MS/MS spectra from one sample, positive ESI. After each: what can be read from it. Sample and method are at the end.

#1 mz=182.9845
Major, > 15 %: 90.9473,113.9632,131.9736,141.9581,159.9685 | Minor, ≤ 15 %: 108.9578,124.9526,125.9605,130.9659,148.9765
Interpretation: Likely iron adduct ion: FeC5H7N2O2+. Confidence 0.91. RT = 0.5 min

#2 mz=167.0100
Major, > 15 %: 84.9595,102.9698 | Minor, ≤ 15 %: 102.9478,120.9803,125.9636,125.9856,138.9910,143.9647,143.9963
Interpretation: Likely calcium adduct ion: CaC3H8N2O2Na+. Confidence 0.86. RT = 0.5 min

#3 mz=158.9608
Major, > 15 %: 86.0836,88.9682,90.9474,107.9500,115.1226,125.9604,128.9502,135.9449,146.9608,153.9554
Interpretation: Likely inorganic or metal-containing ion. Confidence 0.80. RT = 0.5 min

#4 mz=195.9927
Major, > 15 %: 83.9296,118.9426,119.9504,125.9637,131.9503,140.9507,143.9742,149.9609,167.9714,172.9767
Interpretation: Likely inorganic or metal-containing ion. Confidence 0.80. RT = 0.5 min

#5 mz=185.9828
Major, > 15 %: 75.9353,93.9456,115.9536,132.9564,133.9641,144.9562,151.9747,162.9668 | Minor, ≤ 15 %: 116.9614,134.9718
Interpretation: Likely inorganic or metal-containing ion. Confidence 0.80. RT = 0.6 min

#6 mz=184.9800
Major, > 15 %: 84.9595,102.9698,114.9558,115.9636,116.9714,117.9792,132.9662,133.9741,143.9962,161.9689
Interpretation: Likely inorganic or metal-containing ion. Confidence 0.80. RT = 0.6 min

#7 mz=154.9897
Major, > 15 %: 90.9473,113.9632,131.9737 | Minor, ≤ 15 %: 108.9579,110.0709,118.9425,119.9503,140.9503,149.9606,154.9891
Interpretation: Likely inorganic or metal-containing ion. Confidence 0.80. RT = 0.6 min

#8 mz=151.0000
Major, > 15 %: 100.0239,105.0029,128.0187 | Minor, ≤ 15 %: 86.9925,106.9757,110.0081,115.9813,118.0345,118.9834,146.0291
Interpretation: Likely magnesium adduct ion: MgC3H8O3Cl+. Confidence 0.51. RT = 0.6 min

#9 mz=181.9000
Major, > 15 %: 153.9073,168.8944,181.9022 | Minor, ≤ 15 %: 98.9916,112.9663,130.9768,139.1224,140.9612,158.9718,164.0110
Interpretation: Likely inorganic or metal-containing ion. Confidence 0.80. RT = 0.6 min

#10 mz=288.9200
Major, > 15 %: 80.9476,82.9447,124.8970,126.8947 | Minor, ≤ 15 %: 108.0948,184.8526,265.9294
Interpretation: Likely inorganic or metal-containing ion. Confidence 0.80. RT = 0.6 min

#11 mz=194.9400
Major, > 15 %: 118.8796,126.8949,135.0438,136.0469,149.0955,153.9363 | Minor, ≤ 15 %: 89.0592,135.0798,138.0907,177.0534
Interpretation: No annotation. RT = 0.6 min

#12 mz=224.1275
Major, > 15 %: 93.0695 [C7H9+ loss of C5H9NO3],121.0642 [C8H9O+ loss of C4H9NO2],165.0539 [C9H9O3+ loss of C3H9N],182.9015,224.1269 [precursor] | Minor, ≤ 15 %: 79.0541 [C6H7+ loss of C6H11NO3],141.9580,155.9738,159.9685,200.9713
Interpretation: Composition C12H18NO3+; not identified further. This scan alone may not settle the call. Confidence 0.97. RT = 0.7 min

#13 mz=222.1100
Major, > 15 %: 119.0486 [C8H7O+ loss of C4H9NO2],163.0383 [C9H7O3+ loss of C3H9N],163.0746 [C10H11O2+ loss of C2H5NO],178.1216 [C11H16NO+ loss of CO2],222.1107 [precursor] | Minor, ≤ 15 %: 91.0539 [C7H7+ loss of C5H9NO3],126.0546 [C6H8NO2+ loss of C6H8O],135.0433 [C8H7O2+ loss of C4H9NO],138.0541 [C7H8NO2+ loss of C5H8O],180.9008
Interpretation: C12H16NO3+; most likely C12H15NO3 as [M+H]+. No structure assigned. Confidence 0.83. RT = 0.7 min

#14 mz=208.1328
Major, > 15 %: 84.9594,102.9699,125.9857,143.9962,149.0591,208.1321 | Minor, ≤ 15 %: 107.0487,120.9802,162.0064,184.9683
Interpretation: Tentative composition C12H18NO2+. Much of the strong signal is not assigned to this ion. RT = 0.7 min

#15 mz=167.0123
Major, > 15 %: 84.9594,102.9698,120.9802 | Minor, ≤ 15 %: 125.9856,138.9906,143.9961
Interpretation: Likely inorganic or metal-containing ion. Confidence 0.80. RT = 0.7 min

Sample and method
Source given for the study: environmental samples
Instrument: Q Exactive
Setting: Amazon rain-forest soil
Method: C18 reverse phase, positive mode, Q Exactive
Material: soil dissolved organic matter
Extract: solid phase extraction (PPL), methanol
Data set: Soil DOM
Keywords: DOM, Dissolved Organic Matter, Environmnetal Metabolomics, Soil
